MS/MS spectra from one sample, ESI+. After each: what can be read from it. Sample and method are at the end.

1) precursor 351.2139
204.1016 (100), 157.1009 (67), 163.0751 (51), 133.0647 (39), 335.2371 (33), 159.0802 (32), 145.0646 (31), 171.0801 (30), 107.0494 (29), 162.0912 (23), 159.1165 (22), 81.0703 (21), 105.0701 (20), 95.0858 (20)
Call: Small ions: 159.1165 C12H15+, 157.1009 C12H13+, 107.0494 C7H7O+, 105.0701 C8H9+, 95.0858 C7H11+, 81.0703 C6H9+. RT = 13.8 min

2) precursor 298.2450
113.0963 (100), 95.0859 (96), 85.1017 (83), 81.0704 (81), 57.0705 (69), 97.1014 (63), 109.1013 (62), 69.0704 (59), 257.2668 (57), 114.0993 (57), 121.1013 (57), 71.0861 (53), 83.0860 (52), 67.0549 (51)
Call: Small ions: 97.1014 C7H13+, 95.0859 C7H11+, 83.0860 C6H11+. RT = 13.8 min

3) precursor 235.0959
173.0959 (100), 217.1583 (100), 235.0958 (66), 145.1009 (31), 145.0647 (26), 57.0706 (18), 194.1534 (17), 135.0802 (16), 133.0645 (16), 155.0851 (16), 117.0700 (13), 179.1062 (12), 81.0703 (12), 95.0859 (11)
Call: Tentatively 4-[(2-prop-2-enylphenoxy)methyl]-1,3-dioxolan-2-one, C=CCc1ccccc1OCC1COC(=O)O1 (C13H14O4, [M+H]+). RT = 13.8 min.
Peaks: 235.0958 C13H15O4+ (precursor) | 179.1062 C11H15O2+ (C2O2 lost) | 173.0959 C12H13O+ (CH2O3 lost) | 155.0851 C12H11+ (CH4O4 lost) | 145.1009 C11H13+ (C2H2O4 lost) | 145.0647 C10H9O+ (C3H6O3 lost) | 135.0802 C9H11O+ | 133.0645 C9H9O+ | 117.0700 C9H9+ | 95.0859 C7H11+ | 81.0703 C6H9+ | 57.0706 C4H9+
Structure candidates for C13H14O4 [M+H]+, most likely first: 4-[(2-prop-2-enylphenoxy)methyl]-1,3-dioxolan-2-one, C=CCc1ccccc1OCC1COC(=O)O1: 0.67 | C=C(c1ccc(O)cc1)C1OC(=O)OC1(C)C: 0.04 | none of these: 0.29

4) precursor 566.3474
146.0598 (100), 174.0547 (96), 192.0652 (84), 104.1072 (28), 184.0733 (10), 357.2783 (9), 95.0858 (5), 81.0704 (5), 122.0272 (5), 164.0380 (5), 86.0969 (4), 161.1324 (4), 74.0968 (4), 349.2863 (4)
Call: Likely formula C34H47NO6 ([M+H]+, ion C34H48NO6+). RT = 13.8 min.
Peaks: 357.2783 C24H37O2+ | 192.0652 C10H10NO3+ | 184.0733 C9H12O4+• | 174.0547 C10H8NO2+ | 161.1324 C12H17+ | 146.0598 C9H8NO+ | 104.1072 C5H14NO+ | 95.0858 C7H11+ | 86.0969 C5H12N+ | 81.0704 C6H9+ | 74.0968 C4H12N+
Structure candidates for C34H47NO6 [M+H]+, most likely first: CC(CCC(=O)O)C1CCC2C3C(O)CC4CC(OC(=O)CC5C(=O)Nc6ccccc65)CCC4(C)C3CCC12C (in silico): 0.17 | CC(CCC(=O)O)C1CCC2C3CC(O)C4CC(OC(=O)CC5C(=O)Nc6ccccc65)CCC4(C)C3CCC12C (in silico): 0.05 | none of these: 0.78

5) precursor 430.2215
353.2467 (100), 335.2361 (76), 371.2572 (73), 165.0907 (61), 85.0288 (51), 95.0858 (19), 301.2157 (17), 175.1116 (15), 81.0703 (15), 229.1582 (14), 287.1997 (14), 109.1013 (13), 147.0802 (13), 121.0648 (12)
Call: Small ions: 121.0648 C8H9O+, 109.1013 C8H13+, 95.0858 C7H11+, 85.0288 C4H5O2+, 81.0703 C6H9+. RT = 13.8 min

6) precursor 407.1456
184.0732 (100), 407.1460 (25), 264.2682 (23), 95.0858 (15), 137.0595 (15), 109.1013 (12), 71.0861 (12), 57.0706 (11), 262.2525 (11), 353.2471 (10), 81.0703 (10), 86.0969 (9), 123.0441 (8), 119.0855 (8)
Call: Candidate ion formulas, none certain: C17H28O9P+ (62% of fragment height); C22H24NaO6+ (62% of fragment height). Small ions: 123.0441 C7H7O2+, 119.0855 C9H11+, 109.1013 C8H13+, 95.0858 C7H11+, 86.0969 C5H12N+, 81.0703 C6H9+. RT = 13.8 min

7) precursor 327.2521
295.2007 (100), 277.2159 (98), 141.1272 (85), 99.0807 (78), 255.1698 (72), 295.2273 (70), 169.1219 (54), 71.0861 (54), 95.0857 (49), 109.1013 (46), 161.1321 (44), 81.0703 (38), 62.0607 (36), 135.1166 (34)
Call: Likely formula C19H34O4 ([M+H]+, ion C19H35O4+). RT = 13.8 min.
Peaks: 295.2273 C18H31O3+ (CH4O lost) | 277.2159 C18H29O2+ (CH6O2 lost) | 169.1219 C10H17O2+ | 161.1321 C12H17+ | 141.1272 C9H17O+ | 135.1166 C10H15+ | 109.1013 C8H13+ | 99.0807 C6H11O+ | 95.0857 C7H11+ | 81.0703 C6H9+ | 71.0861 C5H11+
Structure candidates for C19H34O4 [M+H]+, most likely first: CCCCCC(=O)CCCC(=O)CCCCCCCC(=O)OC (in silico): 0.12 | none of these: 0.88

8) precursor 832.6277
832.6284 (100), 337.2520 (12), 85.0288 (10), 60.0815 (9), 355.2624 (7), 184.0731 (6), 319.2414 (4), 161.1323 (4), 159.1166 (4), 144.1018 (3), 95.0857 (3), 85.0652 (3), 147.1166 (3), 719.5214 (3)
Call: Small ions: 161.1323 C12H17+, 159.1166 C12H15+, 147.1166 C11H15+, 144.1018 C7H14NO2+, 95.0857 C7H11+, 85.0652 C5H9O+, 85.0288 C4H5O2+. Often a marker: 85.0288 (the acylcarnitine marker); isomers are possible. RT = 13.8 min

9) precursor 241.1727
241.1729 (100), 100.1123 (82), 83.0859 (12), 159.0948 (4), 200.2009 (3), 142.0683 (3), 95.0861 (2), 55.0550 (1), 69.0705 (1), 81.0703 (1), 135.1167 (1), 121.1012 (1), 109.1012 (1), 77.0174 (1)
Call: Tentatively N,N'-Dicyclohexylthiourea, S=C(NC1CCCCC1)NC1CCCCC1 or a related isomer (C13H24N2S, [M+H]+). Likely class: Thioureas. RT = 13.8 min.
Peaks: 241.1729 C13H25N2S+ (precursor) | 159.0948 C7H15N2S+ (C6H10 lost) | 100.1123 C6H14N+ | 83.0859 C6H11+
Structure candidates for C13H24N2S [M+H]+, most likely first: N,N'-Dicyclohexylthiourea, S=C(NC1CCCCC1)NC1CCCCC1: 0.42 | none of these: 0.58

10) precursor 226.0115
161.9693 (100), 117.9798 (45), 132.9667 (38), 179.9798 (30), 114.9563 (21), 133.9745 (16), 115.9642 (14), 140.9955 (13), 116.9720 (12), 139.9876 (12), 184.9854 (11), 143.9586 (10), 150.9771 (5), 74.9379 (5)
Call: Reads as inorganic or metal-containing ion. RT = 13.8 min

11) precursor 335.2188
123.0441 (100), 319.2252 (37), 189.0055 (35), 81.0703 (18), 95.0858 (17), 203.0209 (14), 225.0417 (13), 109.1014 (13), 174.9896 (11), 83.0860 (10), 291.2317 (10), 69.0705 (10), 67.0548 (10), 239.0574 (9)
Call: Tentative composition C18H32NaO4+. This spectrum alone may not be enough to confirm it. RT = 13.9 min.
Peaks: 123.0441 C7H7O2+ | 109.1014 C8H13+ | 95.0858 C7H11+ | 83.0860 C6H11+ | 81.0703 C6H9+ | 69.0705 C5H9+ | 67.0548 C5H7+

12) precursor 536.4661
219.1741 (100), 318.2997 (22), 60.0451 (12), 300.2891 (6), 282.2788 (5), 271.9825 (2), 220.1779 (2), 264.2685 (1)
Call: Tentative composition C33H62NO4+. RT = 13.9 min.
Peaks: 318.2997 C18H40NO3+ | 300.2891 C18H38NO2+ | 282.2788 C18H36NO+ | 219.1741 C15H23O+ | 60.0451 C2H6NO+

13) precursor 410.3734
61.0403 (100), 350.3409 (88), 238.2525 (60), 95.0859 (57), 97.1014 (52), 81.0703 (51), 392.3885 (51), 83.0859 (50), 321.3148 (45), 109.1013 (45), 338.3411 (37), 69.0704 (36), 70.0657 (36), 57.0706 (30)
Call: Small ions: 109.1013 C8H13+, 97.1014 C7H13+, 95.0859 C7H11+, 83.0859 C6H11+, 81.0703 C6H9+. RT = 13.9 min

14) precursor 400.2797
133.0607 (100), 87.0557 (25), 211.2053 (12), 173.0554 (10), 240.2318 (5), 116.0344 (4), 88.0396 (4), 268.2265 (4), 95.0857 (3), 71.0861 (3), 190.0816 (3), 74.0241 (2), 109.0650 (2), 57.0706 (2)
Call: [M+H]+ of C20H37N3O5; probably CCCCCCCCCCCCCC(=O)NCC(=O)NC(CC(N)=O)C(=O)O or a near isomer. Likely class: Carboxylic acids and derivatives. RT = 13.9 min.
Peaks: 240.2318 C15H30NO+ | 211.2053 C14H27O+ | 173.0554 C6H9N2O4+ | 133.0607 C4H9N2O3+ | 87.0557 C3H7N2O+
Structure candidates for C20H37N3O5 [M+H]+, most likely first: CCCCCCCCCCCCCC(=O)NCC(=O)NC(CC(N)=O)C(=O)O: 0.71 | none of these: 0.29

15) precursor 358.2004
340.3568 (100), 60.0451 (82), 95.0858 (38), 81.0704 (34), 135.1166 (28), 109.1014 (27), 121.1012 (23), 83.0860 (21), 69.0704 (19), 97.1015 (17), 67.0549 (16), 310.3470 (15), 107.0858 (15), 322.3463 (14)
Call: Tentative composition C21H28NO4+. RT = 13.9 min.
Peaks: 135.1166 C10H15+ | 121.1012 C9H13+ | 109.1014 C8H13+ | 107.0858 C8H11+ | 97.1015 C7H13+ | 95.0858 C7H11+ | 83.0860 C6H11+ | 81.0704 C6H9+ | 69.0704 C5H9+ | 67.0549 C5H7+ | 60.0451 C2H6NO+

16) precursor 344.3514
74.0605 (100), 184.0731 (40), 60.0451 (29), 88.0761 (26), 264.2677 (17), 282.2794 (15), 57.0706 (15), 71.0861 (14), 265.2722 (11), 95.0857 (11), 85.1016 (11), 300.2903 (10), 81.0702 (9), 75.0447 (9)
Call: Small ions: 95.0857 C7H11+, 88.0761 C4H10NO+, 85.1016 C6H13+, 81.0702 C6H9+. RT = 13.9 min

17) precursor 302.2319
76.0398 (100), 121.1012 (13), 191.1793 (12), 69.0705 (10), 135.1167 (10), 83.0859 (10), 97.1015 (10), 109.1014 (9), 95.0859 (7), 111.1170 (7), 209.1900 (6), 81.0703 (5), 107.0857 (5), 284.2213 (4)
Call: A weak lead: FA 14:0;O amide of glycine, C16H31NO4, [M+H]+. RT = 13.9 min.
Peaks: 284.2213 C16H30NO3+ (H2O lost) | 209.1900 C14H25O+ (C2H7NO3 lost) | 191.1793 C14H23+ | 135.1167 C10H15+ | 121.1012 C9H13+ | 111.1170 C8H15+ | 109.1014 C8H13+ | 107.0857 C8H11+ | 97.1015 C7H13+ | 95.0859 C7H11+ | 83.0859 C6H11+ | 81.0703 C6H9+ | 76.0398 C2H6NO2+ | 69.0705 C5H9+

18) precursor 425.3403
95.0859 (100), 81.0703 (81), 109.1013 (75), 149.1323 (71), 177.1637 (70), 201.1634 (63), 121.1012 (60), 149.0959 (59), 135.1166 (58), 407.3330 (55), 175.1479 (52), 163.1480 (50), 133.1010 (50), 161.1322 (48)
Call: Small ions: 163.1480 C12H19+, 161.1322 C12H17+, 149.1323 C11H17+, 149.0959 C10H13O+, 135.1166 C10H15+, 133.1010 C10H13+, 121.1012 C9H13+, 109.1013 C8H13+, 95.0859 C7H11+, 81.0703 C6H9+. RT = 13.9 min

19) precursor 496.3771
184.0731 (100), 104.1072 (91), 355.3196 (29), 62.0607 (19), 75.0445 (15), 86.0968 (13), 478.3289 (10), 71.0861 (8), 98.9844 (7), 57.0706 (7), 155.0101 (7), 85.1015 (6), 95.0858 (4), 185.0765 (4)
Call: A weak lead: LPC O-17:0, C25H54NO6P, [M+H]+. RT = 13.9 min.
Peaks: 355.3196 C22H43O3+ | 184.0731 C5H15NO4P+ | 155.0101 C3H8O5P+ | 104.1072 C5H14NO+ | 98.9844 H4O4P+ | 95.0858 C7H11+ | 86.0968 C5H12N+ | 85.1015 C6H13+ | 75.0445 C3H7O2+ | 71.0861 C5H11+ | 62.0607 C2H8NO+ | 57.0706 C4H9+

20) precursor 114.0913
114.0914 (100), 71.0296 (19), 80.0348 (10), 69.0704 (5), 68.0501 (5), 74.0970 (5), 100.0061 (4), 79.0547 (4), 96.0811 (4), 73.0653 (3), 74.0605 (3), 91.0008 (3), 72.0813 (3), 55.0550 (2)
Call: Ion formula C6H12NO+; adduct and structure open. RT = 14.0 min

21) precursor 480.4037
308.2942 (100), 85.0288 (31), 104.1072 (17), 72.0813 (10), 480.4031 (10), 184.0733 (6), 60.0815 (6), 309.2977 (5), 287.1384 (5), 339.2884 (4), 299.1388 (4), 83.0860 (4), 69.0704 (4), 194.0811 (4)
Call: Tentative composition C29H54NO4+. RT = 14.0 min.
Peaks: 480.4031 C29H54NO4+ (precursor) | 339.2884 C21H39O3+ | 308.2942 C20H38NO+ | 104.1072 C5H14NO+ | 85.0288 C4H5O2+ | 83.0860 C6H11+ | 72.0813 C4H10N+ | 60.0815 C3H10N+

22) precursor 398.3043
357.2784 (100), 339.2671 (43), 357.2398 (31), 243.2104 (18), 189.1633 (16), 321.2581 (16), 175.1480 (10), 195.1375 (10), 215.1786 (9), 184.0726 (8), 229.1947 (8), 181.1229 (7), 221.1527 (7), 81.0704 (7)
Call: Tentative composition C26H40NO2+. RT = 14.0 min.
Peaks: 357.2784 C24H37O2+ (C2H3N lost) | 339.2671 C24H35O+ (C2H5NO lost) | 321.2581 C24H33+ (C2H7NO2 lost) | 243.2104 C18H27+ | 229.1947 C17H25+ | 221.1527 C14H21O2+ | 215.1786 C16H23+ | 195.1375 C12H19O2+ | 189.1633 C14H21+ | 181.1229 C11H17O2+ | 175.1480 C13H19+ | 81.0704 C6H9+
Structure candidates for C26H43NO4 [M+H-2H2O]+, most likely first: CC(=O)NC1CC2CC(O)CCC2(C)C2CCC3(C)C(C(C)CCC(=O)O)CCC3C12: 0.10 | CC(=O)NC1CCC2(C)C(C1)CC(O)C1C2CCC2(C)C(C(C)CCC(=O)O)CCC12 (in silico): 0.07 | none of these: 0.83

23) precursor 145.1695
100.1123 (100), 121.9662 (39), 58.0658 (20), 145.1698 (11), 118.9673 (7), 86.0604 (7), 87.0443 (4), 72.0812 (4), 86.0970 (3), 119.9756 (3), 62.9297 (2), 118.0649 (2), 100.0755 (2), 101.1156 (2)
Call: Likely formula C8H20N2 ([M+H]+, ion C8H21N2+). RT = 16.9 min.
Peaks: 145.1698 C8H21N2+ (precursor) | 100.1123 C6H14N+ (C2H7N lost) | 58.0658 C3H8N+ (C5H13N lost)
Structure candidates for C8H20N2 [M+H]+, most likely first: N,N'-diethylbutane-1,4-diamine, CCNCCCCNCC: 0.32 | none of these: 0.68

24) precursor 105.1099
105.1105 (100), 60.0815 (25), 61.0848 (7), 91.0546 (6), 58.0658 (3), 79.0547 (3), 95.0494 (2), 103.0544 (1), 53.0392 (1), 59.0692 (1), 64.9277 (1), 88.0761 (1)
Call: Not annotated. RT = 16.9 min

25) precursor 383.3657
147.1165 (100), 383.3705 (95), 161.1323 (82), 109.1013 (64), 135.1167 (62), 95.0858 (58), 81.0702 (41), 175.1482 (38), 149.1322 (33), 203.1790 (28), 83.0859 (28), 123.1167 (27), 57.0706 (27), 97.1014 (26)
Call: Candidate ion formulas, none certain: C28H47+ (96% of fragment height). Under C28H47+: assigned ions: 203.1790 C15H23+, 175.1482 C13H19+, 161.1323 C12H17+, 149.1322 C11H17+, 147.1165 C11H15+, 135.1167 C10H15+, 123.1167 C9H15+, 109.1013 C8H13+, 97.1014 C7H13+, 95.0858 C7H11+, 83.0859 C6H11+, 81.0702 C6H9+, 57.0706 C4H9+. RT = 16.9 min

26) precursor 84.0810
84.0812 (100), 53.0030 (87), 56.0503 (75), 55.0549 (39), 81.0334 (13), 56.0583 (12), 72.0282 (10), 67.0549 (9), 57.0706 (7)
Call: Likely formula C5H9N ([M+H]+, ion C5H10N+). RT = 17.0 min

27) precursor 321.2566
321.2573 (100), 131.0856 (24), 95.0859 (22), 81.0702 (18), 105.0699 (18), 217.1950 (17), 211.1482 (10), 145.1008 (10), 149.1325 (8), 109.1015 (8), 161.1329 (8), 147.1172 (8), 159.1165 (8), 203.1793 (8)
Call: Candidate ion formulas, none certain: C24H33+ (92% of fragment height). Under C24H33+: fragment formulas: 217.1950 C16H25+, 211.1482 C16H19+, 203.1793 C15H23+, 161.1329 C12H17+, 159.1165 C12H15+, 149.1325 C11H17+, 147.1172 C11H15+, 145.1008 C11H13+, 131.0856 C10H11+, 109.1015 C8H13+, 105.0699 C8H9+, 95.0859 C7H11+, 81.0702 C6H9+. RT = 17.0 min

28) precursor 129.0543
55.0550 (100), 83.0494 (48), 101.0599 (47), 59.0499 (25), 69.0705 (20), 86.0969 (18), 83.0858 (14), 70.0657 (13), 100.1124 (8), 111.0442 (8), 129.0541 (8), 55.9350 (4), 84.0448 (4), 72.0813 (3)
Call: Precursor loses CO to 101.0599, CH2O2 to 83.0494, C2H2O3 to 55.0550. Small ions: 111.0442 C6H7O2+, 101.0599 C5H9O2+, 83.0494 C5H7O+. RT = 17.0 min

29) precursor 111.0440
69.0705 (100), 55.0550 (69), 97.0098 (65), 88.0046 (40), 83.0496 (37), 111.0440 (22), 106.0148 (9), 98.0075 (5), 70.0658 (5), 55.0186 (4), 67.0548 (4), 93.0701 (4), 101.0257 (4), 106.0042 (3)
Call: Ion formula C6H7O2+; adduct and structure open. May be an in-source fragment. RT = 17.0 min

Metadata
Sample origin: Mus musculus
Study design: Study of the effect of hyperoside (hyperin) on lipid metabolism in high-fat diet fed mice, using a multi-omics strategy including metabolomics, transcriptomics and gut flora analysis.
Run details: treatment: high-fat diet
Title: The effect of Hyperoside in High-fat Fed mus on Metabolism
